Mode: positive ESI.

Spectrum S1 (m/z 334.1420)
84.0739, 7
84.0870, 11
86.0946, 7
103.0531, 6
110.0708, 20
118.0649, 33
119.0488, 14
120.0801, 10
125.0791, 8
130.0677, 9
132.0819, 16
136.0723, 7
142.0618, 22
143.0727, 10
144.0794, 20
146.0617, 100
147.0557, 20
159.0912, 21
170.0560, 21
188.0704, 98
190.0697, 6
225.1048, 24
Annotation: Low-mass fragments fit 118.0649 C8H8N+. Formula candidates: C13H24N3O5S+ 0.09. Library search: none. Retention 186 s.

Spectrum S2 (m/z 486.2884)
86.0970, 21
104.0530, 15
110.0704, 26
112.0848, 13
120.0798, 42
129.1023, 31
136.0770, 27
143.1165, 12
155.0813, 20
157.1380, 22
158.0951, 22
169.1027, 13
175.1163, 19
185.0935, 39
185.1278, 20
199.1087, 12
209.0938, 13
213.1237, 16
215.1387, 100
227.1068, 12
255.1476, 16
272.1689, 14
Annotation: Ion C22H40N5O7+, likely [M+H]+ of C22H39N5O7; structure open. Likely class: Polypeptides. A better scan would help confirm this. Retention 188 s.

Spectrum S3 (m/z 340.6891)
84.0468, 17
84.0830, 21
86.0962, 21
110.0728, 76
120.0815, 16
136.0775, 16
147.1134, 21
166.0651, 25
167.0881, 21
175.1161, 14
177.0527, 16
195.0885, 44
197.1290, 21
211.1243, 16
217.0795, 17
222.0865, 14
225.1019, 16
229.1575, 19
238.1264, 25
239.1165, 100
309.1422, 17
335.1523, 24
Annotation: Low-mass fragments fit 86.0962 C5H12N+. No formula scored well. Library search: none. Retention 188 s.

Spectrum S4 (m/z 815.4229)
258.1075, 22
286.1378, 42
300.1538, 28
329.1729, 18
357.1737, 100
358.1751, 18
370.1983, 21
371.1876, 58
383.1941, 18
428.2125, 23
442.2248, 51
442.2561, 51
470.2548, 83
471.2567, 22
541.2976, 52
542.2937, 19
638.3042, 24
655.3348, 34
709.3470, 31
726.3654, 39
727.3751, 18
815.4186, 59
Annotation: Ion formula probably C34H59N10O13+. Retention 190 s.

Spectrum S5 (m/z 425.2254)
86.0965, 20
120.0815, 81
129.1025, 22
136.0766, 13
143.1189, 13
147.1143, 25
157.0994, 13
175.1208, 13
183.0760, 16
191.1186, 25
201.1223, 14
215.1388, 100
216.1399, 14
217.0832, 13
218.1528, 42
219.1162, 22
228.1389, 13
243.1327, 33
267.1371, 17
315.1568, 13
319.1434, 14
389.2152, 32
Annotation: Low-mass fragments fit 129.1025 C6H13N2O+, 86.0965 C5H12N+. No formula scored well. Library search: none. Retention 190 s.

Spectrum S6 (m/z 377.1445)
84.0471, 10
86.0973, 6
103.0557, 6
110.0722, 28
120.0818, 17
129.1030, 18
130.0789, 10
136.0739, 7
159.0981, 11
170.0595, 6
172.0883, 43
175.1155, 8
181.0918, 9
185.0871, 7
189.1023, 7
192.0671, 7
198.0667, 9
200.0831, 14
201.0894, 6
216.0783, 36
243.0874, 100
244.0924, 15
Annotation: Tentatively Riboflavin, Cc1cc2nc3c(=O)[nH]c(=O)nc-3n(CC(O)C(O)C(O)CO)c2cc1C (C17H20N4O6, [M+H]+). Retention 191 s.
Ranked candidates for C17H20N4O6 [M+H]+: Riboflavin, Cc1cc2nc3c(=O)[nH]c(=O)nc-3n(CC(O)C(O)C(O)CO)c2cc1C 0.68; Cc1cc2nc(-c3nnco3)c(=O)n(CC(O)C(O)C(O)CO)c2cc1C 0.08; Cc1cc2nc3[nH]c(=O)n(CC(O)C(O)C(O)CO)c(=O)c3nc2cc1C 0.06; other 0.18

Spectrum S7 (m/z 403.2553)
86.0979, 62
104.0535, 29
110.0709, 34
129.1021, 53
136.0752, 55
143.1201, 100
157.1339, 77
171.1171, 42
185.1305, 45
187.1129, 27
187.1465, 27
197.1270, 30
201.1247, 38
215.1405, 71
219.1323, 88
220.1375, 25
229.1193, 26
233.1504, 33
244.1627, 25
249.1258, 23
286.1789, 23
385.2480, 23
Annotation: Ion C18H35N4O6+, likely [M+H]+ of C18H34N4O6; structure open. A better scan would help confirm this. Retention 192 s.

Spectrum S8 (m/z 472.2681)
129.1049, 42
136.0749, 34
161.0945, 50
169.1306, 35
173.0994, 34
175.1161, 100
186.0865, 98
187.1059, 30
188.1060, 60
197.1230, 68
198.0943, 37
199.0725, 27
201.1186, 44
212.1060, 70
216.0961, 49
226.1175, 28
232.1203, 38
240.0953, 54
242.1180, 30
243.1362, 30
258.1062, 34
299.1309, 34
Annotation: No formula scored well. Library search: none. Retention 192 s.

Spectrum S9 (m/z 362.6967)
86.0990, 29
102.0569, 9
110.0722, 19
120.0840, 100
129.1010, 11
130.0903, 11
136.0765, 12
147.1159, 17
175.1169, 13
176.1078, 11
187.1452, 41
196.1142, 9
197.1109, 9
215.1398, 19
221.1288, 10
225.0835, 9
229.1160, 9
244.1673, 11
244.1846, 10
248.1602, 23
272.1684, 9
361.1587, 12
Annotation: Low-mass fragments fit 147.1159 C11H15+, 136.0765 C8H10NO+. No formula scored well. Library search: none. Retention 193 s.

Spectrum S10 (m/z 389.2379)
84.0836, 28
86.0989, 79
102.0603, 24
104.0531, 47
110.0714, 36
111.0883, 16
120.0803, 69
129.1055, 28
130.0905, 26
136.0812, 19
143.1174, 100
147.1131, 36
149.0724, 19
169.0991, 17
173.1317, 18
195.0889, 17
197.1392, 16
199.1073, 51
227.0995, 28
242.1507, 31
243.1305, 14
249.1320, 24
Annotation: Ion formula probably C17H33N4O6+. Retention 194 s.
Ranked candidates for C17H32N4O6 [M+H]+: glutamylisoleucyllysine, CCC(C)C(NC(=O)C(N)CCC(=O)O)C(=O)NC(CCCCN)C(=O)O 0.05; leucylglutamyllysine, CC(C)CC(N)C(=O)NC(CCC(=O)O)C(=O)NC(CCCCN)C(=O)O 0.04; glutamylleucyllysine, CC(C)CC(NC(=O)C(N)CCC(=O)O)C(=O)NC(CCCCN)C(=O)O 0.03; CCC(C)C(NC(=O)CNC(=O)C(C)O)C(=O)NC(CCCCN)C(=O)O (in silico) 0.03; other 0.85

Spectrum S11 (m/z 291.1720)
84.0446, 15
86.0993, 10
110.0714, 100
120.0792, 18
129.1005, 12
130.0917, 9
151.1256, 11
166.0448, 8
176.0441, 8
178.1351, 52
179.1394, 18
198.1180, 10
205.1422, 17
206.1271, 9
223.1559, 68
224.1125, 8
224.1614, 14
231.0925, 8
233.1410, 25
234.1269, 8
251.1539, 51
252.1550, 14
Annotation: Low-mass fragments fit 84.0446 C4H6NO+. Formula candidates: C13H27N2O3S+ 0.09. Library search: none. Retention 196 s.

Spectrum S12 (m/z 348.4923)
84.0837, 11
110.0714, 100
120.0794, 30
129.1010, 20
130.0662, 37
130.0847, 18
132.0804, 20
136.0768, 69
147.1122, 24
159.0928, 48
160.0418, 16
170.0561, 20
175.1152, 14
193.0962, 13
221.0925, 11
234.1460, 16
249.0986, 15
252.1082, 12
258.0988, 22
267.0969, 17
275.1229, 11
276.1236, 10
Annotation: Low-mass fragments fit 132.0804 C9H10N+. No formula scored well. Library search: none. Retention 197 s.

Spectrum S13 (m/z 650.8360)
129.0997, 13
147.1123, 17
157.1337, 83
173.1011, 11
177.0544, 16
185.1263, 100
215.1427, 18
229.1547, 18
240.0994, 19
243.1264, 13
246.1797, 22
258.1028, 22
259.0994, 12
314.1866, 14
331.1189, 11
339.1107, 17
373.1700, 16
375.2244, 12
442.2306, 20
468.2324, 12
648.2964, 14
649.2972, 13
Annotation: Low-mass fragments fit 157.1337 C8H17N2O+. No formula scored well. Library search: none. Retention 198 s.

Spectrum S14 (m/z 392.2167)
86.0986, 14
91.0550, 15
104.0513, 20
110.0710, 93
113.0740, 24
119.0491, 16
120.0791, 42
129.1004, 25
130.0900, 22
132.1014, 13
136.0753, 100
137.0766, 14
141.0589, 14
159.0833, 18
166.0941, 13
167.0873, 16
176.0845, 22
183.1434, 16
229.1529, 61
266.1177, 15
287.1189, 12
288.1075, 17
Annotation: Fragment formulas: 266.1177 C17H16NO2+, 229.1529 C11H21N2O3+, 136.0753 C8H10NO+, 119.0491 C8H7O+, 110.0710 C5H8N3+, 91.0550 C7H7+. Ion C20H30N3O5+, likely [M+H]+ of C20H29N3O5; structure open. Retention 199 s.
Ranked candidates for C20H29N3O5 [M+H]+: Tyr-Pro-Ile, CCC(C)C(NC(=O)C1CCCN1C(=O)C(N)Cc1ccc(O)cc1)C(=O)O 0.16; Tyr-Pro-Leu, CC(C)CC(NC(=O)C1CCCN1C(=O)C(N)Cc1ccc(O)cc1)C(=O)O 0.08; Tyr-Leu-Pro, CC(C)CC(NC(=O)C(N)Cc1ccc(O)cc1)C(=O)N1CCCC1C(=O)O 0.07; CC(C)C(NC(=O)C1CCCCN1C(=O)C(N)Cc1ccc(O)cc1)C(=O)O 0.03; other 0.66

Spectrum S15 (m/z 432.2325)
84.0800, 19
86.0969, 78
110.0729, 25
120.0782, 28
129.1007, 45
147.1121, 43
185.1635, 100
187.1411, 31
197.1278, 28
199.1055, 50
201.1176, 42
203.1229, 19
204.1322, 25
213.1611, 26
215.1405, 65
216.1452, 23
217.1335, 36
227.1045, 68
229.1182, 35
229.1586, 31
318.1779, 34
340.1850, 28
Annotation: Low-mass fragments fit 86.0969 C5H12N+, 84.0800 C5H10N+. No formula scored well. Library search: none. Retention 199 s.

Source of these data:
Organism: Mus musculus
Instrument: maXis
Material: caecum
Method: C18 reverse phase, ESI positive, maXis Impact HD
Treatment: gavage of Tyrosocholic acid
Health: healthy
Background: antibiotic treated (ampicillin, vancomycin, neomycin, metronidazole)
Extract: methanol-water (7:3)
Dataset: Antibiotic Mice All Tissue
